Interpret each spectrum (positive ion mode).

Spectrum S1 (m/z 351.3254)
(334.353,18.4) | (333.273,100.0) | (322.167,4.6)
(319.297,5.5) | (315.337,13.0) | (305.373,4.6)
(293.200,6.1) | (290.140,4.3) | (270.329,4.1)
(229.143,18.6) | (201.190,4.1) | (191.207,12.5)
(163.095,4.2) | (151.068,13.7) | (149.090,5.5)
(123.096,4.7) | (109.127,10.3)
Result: Best ion formula, uncertain: C23H43O2+. This scan alone may not settle the call. Much of the strong signal is not assigned to this ion. It comes off at 18.3 min.

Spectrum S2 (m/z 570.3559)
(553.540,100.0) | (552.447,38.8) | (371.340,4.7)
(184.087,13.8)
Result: The ion is C30H53NO7P+. This scan alone may not settle the call. Much of the strong signal is not assigned to this ion. It comes off at 18.4 min.

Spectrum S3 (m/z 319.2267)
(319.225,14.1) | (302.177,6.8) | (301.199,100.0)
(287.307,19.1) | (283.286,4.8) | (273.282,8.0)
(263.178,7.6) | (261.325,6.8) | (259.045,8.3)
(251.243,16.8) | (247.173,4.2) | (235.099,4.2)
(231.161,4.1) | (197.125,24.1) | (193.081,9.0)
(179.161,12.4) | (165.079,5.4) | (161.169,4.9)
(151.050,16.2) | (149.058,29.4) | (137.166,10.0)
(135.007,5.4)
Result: Best ion formula, uncertain: C20H31O3+. Much of the strong signal is not assigned to this ion. It comes off at 18.4 min.

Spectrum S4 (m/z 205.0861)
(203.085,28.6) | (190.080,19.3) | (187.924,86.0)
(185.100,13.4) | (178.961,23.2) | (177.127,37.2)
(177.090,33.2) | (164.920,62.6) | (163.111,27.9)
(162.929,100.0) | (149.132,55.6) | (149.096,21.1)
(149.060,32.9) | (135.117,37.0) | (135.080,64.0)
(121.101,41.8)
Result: Best ion formula, uncertain: C12H13O3+. The call may need more than this one scan. It comes off at 18.4 min.

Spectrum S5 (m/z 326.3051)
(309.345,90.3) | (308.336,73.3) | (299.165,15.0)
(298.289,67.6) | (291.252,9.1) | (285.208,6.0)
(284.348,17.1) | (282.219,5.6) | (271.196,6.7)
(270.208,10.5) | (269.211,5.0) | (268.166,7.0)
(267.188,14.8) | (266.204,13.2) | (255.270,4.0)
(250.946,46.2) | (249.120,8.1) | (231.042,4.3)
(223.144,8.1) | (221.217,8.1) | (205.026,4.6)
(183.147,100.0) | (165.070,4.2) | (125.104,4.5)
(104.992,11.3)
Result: Best ion formula, uncertain: C20H40NO2+. Much of the strong signal is not assigned to this ion. It comes off at 18.7 min.

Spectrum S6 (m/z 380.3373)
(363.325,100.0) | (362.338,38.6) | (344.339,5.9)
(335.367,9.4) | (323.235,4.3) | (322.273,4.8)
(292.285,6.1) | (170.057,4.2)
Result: Best ion formula, uncertain: C20H46NO5+. Another ion of the same compound would help confirm this. Much of the strong signal is not assigned to this ion. It comes off at 19.0 min.

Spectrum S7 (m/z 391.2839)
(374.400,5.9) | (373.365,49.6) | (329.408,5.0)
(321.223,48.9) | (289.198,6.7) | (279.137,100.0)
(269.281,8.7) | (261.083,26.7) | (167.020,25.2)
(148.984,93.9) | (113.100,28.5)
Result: Best ion formula, uncertain: C24H39O4+. Much of the strong signal is not assigned to this ion. It comes off at 19.3 min.

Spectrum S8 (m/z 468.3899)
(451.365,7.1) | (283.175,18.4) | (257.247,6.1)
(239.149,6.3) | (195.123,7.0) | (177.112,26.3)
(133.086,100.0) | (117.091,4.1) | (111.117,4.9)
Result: [M+NH4]+ of C24H50O7; a weak lead is Hexaethylene glycol monododecyl ether, CCCCCCCCCCCCOCCOCCOCCOCCOCCOCCO or something close to it. Class: Organooxygen compounds. It comes off at 19.4 min.
Peaks: m/z 111.117 C8H15+; m/z 117.091 C6H13O2+; m/z 195.123 C8H19O5+; m/z 239.149 C10H23O6+; m/z 257.247 C16H33O2+; m/z 283.175 C12H27O7+
Possible structures for C24H50O7 [M+NH4]+ (probability): 0.34 Hexaethylene glycol monododecyl ether, CCCCCCCCCCCCOCCOCCOCCOCCOCCOCCO; 0.66 not listed

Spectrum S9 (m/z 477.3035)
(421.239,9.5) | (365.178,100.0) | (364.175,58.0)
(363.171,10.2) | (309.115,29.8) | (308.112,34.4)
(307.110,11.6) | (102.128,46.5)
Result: Best ion formula, uncertain: C28H44O4P+. The selected precursor is its M+2 isotope peak. It comes off at 19.5 min.

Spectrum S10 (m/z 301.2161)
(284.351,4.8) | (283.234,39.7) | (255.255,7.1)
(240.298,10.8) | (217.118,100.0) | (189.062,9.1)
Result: The ion is C20H29O2+. This scan alone may not settle the call. Much of the strong signal is not assigned to this ion. It comes off at 19.7 min.

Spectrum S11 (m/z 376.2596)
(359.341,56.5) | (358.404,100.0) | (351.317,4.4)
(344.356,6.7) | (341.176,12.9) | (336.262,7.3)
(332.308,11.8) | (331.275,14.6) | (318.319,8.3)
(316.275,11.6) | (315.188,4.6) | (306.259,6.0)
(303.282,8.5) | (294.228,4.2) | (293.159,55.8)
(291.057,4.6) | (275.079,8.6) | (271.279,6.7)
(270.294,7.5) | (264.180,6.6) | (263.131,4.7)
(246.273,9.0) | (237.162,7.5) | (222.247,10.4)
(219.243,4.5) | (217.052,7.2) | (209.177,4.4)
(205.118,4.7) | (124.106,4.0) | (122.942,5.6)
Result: The ion is C21H34N3O3+. This scan alone may not settle the call. It comes off at 19.8 min.

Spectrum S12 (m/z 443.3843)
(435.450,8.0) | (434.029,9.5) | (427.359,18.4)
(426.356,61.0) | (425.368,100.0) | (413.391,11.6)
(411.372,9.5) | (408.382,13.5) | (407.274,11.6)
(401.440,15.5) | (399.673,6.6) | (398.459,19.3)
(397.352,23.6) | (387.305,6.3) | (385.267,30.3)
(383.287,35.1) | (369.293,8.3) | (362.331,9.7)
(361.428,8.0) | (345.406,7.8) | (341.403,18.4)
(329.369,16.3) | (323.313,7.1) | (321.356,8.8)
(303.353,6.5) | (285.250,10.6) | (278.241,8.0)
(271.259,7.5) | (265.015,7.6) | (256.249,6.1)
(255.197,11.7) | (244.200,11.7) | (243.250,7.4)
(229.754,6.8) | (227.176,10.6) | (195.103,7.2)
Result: Best ion formula, uncertain: C25H51N2O4+. It comes off at 19.8 min.

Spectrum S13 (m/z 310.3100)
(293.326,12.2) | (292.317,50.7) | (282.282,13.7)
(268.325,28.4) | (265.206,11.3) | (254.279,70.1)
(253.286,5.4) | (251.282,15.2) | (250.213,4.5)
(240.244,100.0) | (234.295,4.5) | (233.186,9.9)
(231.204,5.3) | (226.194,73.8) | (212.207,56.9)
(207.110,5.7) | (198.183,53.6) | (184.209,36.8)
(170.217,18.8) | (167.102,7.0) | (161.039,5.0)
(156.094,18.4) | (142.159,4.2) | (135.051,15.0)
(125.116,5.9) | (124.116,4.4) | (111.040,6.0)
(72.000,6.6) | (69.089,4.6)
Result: Best ion formula, uncertain: C20H40NO+. Much of the strong signal is not assigned to this ion. It comes off at 20.1 min.

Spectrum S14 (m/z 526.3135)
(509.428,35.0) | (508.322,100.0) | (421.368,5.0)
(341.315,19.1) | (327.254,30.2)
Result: Best ion formula, uncertain: C24H49NO9P+. Much of the strong signal is not assigned to this ion. It comes off at 20.1 min.

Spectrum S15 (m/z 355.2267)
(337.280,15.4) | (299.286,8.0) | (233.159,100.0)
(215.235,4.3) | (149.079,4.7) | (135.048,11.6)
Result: Best ion formula, uncertain: C23H31O3+. Much of the strong signal is not assigned to this ion. It comes off at 20.1 min.

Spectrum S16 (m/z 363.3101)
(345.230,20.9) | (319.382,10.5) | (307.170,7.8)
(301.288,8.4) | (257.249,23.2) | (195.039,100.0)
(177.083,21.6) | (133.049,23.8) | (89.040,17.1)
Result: The ion is C20H43O5+. This scan alone may not settle the call. Much of the strong signal is not assigned to this ion. It comes off at 20.2 min.

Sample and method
Organism: Homo sapiens
MS platform: LTQ Orbitrap Velos
Sample metadata: material: primary lung fibroblasts; method: lipidomics LC-MS/MS, positive mode, HSS T3, LTQ Orbitrap Velos; time: 0 h; treatment: icMERS-CoV infection
Dataset: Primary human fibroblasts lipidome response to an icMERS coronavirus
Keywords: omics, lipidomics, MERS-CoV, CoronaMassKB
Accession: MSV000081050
